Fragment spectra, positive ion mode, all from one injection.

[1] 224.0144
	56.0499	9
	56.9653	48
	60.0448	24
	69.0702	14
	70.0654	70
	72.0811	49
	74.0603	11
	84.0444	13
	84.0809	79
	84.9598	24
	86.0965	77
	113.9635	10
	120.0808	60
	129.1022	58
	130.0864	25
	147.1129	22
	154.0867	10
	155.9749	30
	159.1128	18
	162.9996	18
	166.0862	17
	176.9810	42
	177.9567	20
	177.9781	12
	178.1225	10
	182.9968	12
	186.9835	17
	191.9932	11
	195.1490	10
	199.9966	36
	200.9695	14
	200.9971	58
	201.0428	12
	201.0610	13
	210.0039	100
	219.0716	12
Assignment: Not annotated. RT = 1.6 min

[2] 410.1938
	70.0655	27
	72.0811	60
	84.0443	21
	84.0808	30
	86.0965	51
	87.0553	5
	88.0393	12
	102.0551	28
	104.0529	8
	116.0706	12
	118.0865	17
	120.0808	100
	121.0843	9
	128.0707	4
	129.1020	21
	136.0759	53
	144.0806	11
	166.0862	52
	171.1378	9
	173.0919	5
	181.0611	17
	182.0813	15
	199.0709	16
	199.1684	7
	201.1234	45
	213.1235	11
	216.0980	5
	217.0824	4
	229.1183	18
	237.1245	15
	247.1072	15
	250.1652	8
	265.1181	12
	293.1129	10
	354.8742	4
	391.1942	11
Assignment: Fragments with one fitting formula: 136.0759 C8H10NO+, 120.0808 C8H10N+, 86.0965 C5H12N+, 84.0808 C5H10N+, 72.0811 C4H10N+. Commonly read as 136.0759 (tyrosine immonium), 120.0808 (phenylalanine immonium), 86.0965 (leucine or isoleucine immonium), though other structures fit. RT = 1.6 min

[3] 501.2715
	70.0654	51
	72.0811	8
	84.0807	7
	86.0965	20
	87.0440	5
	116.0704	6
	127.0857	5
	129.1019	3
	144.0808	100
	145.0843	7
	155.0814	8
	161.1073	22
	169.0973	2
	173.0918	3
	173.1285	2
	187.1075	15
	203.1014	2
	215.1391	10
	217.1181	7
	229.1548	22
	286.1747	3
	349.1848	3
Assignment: Fragments with one fitting formula: 161.1073 C10H13N2+, 144.0808 C10H10N+, 86.0965 C5H12N+, 72.0811 C4H10N+, 70.0654 C4H8N+. Commonly read as 86.0965 (leucine or isoleucine immonium), 70.0654 (proline immonium), though other structures fit. RT = 1.6 min

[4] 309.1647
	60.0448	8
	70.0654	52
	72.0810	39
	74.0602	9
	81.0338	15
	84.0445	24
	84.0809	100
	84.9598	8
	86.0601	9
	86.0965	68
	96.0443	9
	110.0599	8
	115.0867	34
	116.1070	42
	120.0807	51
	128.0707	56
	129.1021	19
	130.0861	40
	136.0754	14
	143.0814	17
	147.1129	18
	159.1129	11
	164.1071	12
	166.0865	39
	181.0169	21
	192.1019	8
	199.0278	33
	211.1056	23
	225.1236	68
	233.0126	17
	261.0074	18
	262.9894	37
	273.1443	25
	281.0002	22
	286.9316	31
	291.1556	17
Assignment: Losses from the precursor: H2O to 291.1556, 2 H2O to 273.1443, C6H10O5 to 147.1129, C6H12O6 to 129.1021. Tentative composition C12H25N2O7+. Class: Carboxylic acids and derivatives. Confidence 0.84. RT = 1.6 min.
Chance of each structure for C12H24N2O7 [M+H]+: fructosyl-lysine, NC(CCCCNCC(=O)C(O)C(O)C(O)CO)C(=O)O (36%) | NC(CCCCNCC1(O)OCC(O)C(O)C1O)C(=O)O (4%) | NCCCCC(NCC1(O)OCC(O)C(O)C1O)C(=O)O (3%) | not listed (57%)

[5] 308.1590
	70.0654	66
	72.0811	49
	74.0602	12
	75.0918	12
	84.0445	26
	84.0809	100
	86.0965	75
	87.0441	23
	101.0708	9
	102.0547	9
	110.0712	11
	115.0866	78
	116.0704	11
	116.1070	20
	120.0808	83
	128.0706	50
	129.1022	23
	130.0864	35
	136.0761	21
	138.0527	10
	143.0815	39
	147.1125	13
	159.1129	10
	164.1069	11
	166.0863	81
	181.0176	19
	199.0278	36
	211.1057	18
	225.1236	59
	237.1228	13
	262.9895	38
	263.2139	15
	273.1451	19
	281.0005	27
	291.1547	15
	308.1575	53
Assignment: Tentative composition C13H23N3NaO4+. Another ion of the same compound would help confirm this. Confidence 0.50. RT = 1.7 min

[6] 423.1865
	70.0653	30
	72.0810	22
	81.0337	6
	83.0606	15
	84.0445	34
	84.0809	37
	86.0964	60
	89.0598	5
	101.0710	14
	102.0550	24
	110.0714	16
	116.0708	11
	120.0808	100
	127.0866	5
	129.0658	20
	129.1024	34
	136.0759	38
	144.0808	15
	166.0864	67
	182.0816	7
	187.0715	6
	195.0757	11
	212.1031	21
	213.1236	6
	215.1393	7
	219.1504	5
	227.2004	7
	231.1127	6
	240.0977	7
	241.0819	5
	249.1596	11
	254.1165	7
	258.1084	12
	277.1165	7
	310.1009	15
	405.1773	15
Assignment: Losses from the precursor: H2O to 405.1773. Likely formula C19H26N4O7 ([M+H]+, ion C19H27N4O7+). Confidence 0.97. RT = 1.7 min.
Chance of each structure for C19H26N4O7 [M+H]+: Gln-Glu-Phe, NC(=O)CCC(N)C(=O)NC(CCC(=O)O)C(=O)NC(Cc1ccccc1)C(=O)O (27%) | Glu-Gln-Phe, NC(=O)CCC(NC(=O)C(N)CCC(=O)O)C(=O)NC(Cc1ccccc1)C(=O)O (10%) | not listed (63%)

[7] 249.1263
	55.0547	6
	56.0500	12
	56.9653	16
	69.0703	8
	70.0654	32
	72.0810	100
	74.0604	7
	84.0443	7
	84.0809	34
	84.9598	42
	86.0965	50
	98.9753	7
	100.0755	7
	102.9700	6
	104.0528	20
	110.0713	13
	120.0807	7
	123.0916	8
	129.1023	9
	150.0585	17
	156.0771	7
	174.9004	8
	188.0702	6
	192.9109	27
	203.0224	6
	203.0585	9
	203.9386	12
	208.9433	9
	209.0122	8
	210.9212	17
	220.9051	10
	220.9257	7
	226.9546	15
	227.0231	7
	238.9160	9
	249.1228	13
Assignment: Likely formula C10H20N2O3S ([M+H]+, ion C10H21N2O3S+). Class: Carboxylic acids and derivatives. Confidence 0.77. RT = 1.7 min.
Chance of each structure for C10H20N2O3S [M+H]+: CSCCC(NC(=O)C(N)C(C)C)C(=O)O (12%) | not listed (88%)

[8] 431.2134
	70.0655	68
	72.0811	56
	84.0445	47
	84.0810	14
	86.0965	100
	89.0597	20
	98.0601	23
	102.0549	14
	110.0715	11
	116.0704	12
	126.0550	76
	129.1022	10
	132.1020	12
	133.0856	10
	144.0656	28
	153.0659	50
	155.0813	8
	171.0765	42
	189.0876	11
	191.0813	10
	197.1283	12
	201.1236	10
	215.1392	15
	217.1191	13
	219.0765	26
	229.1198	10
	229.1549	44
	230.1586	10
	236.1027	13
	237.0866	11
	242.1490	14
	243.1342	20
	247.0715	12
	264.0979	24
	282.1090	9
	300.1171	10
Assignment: Likely formula C18H30N4O8 ([M+H]+, ion C18H31N4O8+). A better scan would help confirm this. Confidence 0.89. RT = 1.8 min.
Chance of each structure for C18H30N4O8 [M+H]+: CC(C)CC(NC(=O)C(CC(=O)O)NC(=O)C(N)CO)C(=O)N1CCCC1C(=O)O (in silico) (4%) | CC(C)CC(NC(=O)C(CO)NC(=O)C(N)CC(=O)O)C(=O)N1CCCC1C(=O)O (in silico) (3%) | CCC(C)C(NC(=O)C(CO)NC(=O)C(N)CC(=O)O)C(=O)N1CCCC1C(=O)O (in silico) (3%) | CCC(C)C(NC(=O)C(CC(=O)O)NC(=O)C(N)CO)C(=O)N1CCCC1C(=O)O (in silico) (3%) | not listed (87%)

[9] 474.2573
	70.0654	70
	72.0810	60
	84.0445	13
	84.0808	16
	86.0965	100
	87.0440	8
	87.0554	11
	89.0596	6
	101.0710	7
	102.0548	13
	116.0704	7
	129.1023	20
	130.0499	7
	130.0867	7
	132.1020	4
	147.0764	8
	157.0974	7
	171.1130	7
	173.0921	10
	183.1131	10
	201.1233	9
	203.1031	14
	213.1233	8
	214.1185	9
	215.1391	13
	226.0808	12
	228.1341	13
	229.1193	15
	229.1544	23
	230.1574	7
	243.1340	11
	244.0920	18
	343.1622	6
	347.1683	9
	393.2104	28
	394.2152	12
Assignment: Likely formula C20H35N5O8 ([M+H]+, ion C20H36N5O8+). A better scan would help confirm this. Confidence 0.76. RT = 1.8 min

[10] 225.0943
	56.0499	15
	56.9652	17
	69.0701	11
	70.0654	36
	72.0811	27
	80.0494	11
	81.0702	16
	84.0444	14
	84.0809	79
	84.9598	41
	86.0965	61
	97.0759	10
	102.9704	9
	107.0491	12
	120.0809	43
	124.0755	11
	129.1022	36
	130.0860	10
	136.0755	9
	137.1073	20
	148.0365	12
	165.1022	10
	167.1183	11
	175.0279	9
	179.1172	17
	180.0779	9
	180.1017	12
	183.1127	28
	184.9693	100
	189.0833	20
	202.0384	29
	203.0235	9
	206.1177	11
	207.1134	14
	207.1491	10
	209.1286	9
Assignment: Fragments with one fitting formula: 129.1022 C6H13N2O+, 81.0702 C6H9+, 72.0811 C4H10N+, 70.0654 C4H8N+, 56.0499 C3H6N+. Commonly read as 70.0654 (proline immonium), though other structures fit. RT = 1.8 min

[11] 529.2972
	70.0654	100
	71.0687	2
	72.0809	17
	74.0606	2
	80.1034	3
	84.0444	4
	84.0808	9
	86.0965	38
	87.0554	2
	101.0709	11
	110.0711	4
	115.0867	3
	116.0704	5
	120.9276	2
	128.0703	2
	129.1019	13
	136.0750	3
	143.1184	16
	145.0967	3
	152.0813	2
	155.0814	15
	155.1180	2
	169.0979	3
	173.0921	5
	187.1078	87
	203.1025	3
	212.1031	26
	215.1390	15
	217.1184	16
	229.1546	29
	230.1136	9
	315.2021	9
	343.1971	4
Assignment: Tentative composition C23H41N6O8+. This spectrum alone may not be enough to confirm it. Confidence 0.57. RT = 1.9 min

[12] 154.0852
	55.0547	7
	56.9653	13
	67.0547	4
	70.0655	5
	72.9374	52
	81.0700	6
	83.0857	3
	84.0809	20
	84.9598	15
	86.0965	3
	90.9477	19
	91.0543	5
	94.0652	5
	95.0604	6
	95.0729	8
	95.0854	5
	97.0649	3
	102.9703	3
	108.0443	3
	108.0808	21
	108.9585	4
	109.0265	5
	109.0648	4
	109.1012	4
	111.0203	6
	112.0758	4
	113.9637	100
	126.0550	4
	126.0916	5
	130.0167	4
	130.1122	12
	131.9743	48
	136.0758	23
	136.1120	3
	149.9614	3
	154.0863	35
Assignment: Losses from the precursor: H2O to 136.0758, CH2O2 to 108.0808. Tentative composition C8H12NO2+. A better scan would help confirm this. Some main peaks are unassigned, so the spectrum may be mixed. RT = 1.9 min

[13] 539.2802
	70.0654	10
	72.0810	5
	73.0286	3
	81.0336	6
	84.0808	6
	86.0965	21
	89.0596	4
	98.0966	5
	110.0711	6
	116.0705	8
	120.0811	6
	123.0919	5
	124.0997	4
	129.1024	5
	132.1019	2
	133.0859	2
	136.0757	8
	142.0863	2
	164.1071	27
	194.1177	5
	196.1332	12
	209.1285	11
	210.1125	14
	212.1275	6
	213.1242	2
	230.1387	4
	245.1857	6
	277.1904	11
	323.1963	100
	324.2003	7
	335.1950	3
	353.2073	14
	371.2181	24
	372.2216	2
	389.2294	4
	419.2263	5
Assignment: Fragments with one fitting formula: 164.1071 C10H14NO+, 136.0757 C8H10NO+, 116.0705 C5H10NO2+, 86.0965 C5H12N+, 70.0654 C4H8N+. Commonly read as 86.0965 (leucine or isoleucine immonium), though other structures fit. Candidate ion formulas, none certain: C27H43N2O7S+ 0.13. RT = 2.2 min

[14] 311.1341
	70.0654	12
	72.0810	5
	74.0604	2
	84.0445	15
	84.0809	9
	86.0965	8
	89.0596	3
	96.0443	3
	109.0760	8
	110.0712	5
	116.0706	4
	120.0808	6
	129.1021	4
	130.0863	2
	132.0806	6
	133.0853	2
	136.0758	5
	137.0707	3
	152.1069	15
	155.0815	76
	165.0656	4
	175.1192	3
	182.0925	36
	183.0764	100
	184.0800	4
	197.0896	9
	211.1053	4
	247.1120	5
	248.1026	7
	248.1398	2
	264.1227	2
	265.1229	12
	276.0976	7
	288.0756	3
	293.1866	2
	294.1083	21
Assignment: Losses from the precursor: NH3 to 294.1083, C5H7NO3 to 182.0925. Fragments with one fitting formula: 155.0815 C7H11N2O2+, 152.1069 C9H14NO+, 84.0809 C5H10N+, 84.0445 C4H6NO+, 70.0654 C4H8N+. Candidate ion formulas, none certain: C13H19N4O5+ 0.87. The first would be C13H18N4O5 as [M+H]+. RT = 2.2 min

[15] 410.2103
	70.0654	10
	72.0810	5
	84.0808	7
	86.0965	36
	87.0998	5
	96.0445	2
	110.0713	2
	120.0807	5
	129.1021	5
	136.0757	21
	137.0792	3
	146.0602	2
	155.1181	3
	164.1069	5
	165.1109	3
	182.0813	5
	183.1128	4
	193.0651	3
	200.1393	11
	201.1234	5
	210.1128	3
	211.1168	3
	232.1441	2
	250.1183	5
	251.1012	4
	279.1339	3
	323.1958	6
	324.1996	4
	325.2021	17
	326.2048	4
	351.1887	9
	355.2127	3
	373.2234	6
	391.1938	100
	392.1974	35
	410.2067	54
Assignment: Fragments with one fitting formula: 164.1069 C10H14NO+, 136.0757 C8H10NO+, 86.0965 C5H12N+, 84.0808 C5H10N+, 70.0654 C4H8N+. Commonly read as 136.0757 (tyrosine immonium), 86.0965 (leucine or isoleucine immonium), though other structures fit. RT = 2.3 min

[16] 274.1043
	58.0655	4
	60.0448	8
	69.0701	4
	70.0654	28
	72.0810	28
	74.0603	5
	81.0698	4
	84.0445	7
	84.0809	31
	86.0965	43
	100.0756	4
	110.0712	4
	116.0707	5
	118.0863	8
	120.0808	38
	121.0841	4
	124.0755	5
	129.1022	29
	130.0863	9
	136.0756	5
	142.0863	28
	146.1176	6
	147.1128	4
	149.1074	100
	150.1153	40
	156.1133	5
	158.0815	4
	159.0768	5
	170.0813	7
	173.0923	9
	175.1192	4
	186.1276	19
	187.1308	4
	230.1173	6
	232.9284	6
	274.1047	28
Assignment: The ion is C13H17NNaO4+. Class: Carboxylic acids and derivatives. Another ion of the same compound would help confirm this. Confidence 0.98. RT = 2.3 min

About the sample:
Organism: Homo sapiens
Acquired on: Q Exactive
Study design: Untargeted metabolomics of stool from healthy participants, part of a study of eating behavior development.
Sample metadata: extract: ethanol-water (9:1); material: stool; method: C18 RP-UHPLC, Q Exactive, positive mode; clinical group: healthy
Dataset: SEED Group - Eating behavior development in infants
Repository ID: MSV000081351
